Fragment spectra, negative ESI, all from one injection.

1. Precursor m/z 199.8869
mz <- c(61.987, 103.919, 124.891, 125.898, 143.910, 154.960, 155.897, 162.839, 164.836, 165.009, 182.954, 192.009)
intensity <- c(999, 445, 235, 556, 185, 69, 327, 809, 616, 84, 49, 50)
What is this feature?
Likely inorganic or metal-containing ion. (p = 0.80) The spectrum may be mixed. Retention time: 102 s. CE 30.

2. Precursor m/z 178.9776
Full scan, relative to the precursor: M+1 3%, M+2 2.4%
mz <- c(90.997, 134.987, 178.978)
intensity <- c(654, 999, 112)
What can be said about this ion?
Likely inorganic or metal-containing ion. A better scan would help confirm this. (p = 0.78). Retention time: 102 s. CE 30.

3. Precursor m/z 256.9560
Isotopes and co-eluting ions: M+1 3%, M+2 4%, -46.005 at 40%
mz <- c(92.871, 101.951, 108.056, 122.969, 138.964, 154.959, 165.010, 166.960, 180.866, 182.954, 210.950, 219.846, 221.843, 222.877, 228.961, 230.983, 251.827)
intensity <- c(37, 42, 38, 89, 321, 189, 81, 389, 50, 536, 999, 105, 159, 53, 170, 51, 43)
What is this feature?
Likely inorganic or metal-containing ion. (p = 0.80). Retention time: 103 s. CE 30.

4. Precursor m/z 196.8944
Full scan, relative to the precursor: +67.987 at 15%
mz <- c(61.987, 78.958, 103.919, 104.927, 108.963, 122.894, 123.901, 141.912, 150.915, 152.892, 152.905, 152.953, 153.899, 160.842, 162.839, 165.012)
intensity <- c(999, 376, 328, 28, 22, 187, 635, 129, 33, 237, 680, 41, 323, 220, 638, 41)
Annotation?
Likely inorganic or metal-containing ion. (p = 0.80). Retention time: 103 s. CE 30.

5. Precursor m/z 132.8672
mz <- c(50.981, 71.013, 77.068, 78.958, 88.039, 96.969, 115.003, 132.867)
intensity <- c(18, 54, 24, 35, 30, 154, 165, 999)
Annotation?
Not annotated. Retention time: 103 s. CE 30.

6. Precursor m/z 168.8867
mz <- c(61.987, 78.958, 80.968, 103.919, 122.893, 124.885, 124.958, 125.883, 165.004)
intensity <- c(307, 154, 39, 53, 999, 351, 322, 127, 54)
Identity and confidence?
Likely inorganic or metal-containing ion. (p = 0.80) The spectrum may be mixed. Retention time: 103 s. CE 30.

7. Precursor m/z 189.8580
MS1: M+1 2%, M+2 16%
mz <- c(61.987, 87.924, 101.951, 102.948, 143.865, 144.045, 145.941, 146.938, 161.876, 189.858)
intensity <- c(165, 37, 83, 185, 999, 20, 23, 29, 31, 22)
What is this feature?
Likely inorganic or metal-containing ion. A better scan would help confirm this. (p = 0.78). Retention time: 103 s. CE 30.

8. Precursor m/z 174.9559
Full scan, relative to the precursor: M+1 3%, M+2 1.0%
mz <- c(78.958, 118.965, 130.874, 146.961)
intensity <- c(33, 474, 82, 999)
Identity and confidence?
Reads as calcium adduct ion (CaC3H3O6-). (p = 0.89). Retention time: 104 s. CE 30.

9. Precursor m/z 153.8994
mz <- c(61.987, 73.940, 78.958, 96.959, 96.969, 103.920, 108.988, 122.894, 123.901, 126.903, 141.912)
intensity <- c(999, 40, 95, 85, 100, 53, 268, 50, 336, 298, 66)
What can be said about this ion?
Likely inorganic or metal-containing ion. (p = 0.80). Retention time: 104 s. CE 30.

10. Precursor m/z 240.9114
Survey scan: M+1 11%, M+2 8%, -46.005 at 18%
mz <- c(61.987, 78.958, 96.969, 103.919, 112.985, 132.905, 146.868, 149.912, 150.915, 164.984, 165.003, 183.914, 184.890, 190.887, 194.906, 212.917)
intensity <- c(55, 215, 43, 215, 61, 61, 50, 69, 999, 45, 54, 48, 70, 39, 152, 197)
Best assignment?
Likely inorganic or metal-containing ion. (p = 0.80). Retention time: 104 s. CE 30.

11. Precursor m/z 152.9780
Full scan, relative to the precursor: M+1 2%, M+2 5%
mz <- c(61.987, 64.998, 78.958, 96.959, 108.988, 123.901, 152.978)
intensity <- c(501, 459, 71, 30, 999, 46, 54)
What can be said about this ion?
Likely inorganic or metal-containing ion. (p = 0.80). Retention time: 104 s. CE 30.

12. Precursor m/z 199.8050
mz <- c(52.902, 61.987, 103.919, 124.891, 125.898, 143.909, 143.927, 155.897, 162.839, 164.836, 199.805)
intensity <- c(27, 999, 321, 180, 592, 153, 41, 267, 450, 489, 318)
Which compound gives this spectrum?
Likely inorganic or metal-containing ion. (p = 0.80) The spectrum may be mixed. Retention time: 104 s. CE 30.

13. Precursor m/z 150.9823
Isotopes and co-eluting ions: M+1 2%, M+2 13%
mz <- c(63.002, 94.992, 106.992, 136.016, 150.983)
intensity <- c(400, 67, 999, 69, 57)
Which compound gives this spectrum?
Ion formula probably C2H3N2O4S-. (p = 0.64). Retention time: 105 s. CE 30.

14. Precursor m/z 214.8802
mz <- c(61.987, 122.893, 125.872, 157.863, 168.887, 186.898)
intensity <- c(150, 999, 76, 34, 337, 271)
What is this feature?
Likely inorganic or metal-containing ion. (p = 0.80). Retention time: 105 s. CE 30.

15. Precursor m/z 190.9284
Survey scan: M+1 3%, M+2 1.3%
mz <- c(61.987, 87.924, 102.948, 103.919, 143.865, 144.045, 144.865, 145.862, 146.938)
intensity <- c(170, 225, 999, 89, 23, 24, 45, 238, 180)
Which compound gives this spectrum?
Likely inorganic or metal-containing ion. (p = 0.80). Retention time: 105 s. CE 30.

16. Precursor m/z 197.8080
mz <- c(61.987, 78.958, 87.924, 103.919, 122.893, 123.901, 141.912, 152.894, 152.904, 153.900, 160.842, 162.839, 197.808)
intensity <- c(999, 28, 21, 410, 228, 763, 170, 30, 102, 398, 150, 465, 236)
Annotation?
Likely inorganic or metal-containing ion. (p = 0.80) The spectrum may be mixed. Retention time: 105 s. CE 30.

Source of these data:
Species: Homo sapiens
MS platform: Thermo Q Exactive Orbitrap
Treatment: normoxia (control)
Time: 24 h
Strain: T24 bladder cancer cell line
Method: negative mode, reversed phase
Material: cultured cells
Run details: chromatography: Reversed phase; Acquity UPLC HSS T3 (150 x 2.1mm,1.8um)
Data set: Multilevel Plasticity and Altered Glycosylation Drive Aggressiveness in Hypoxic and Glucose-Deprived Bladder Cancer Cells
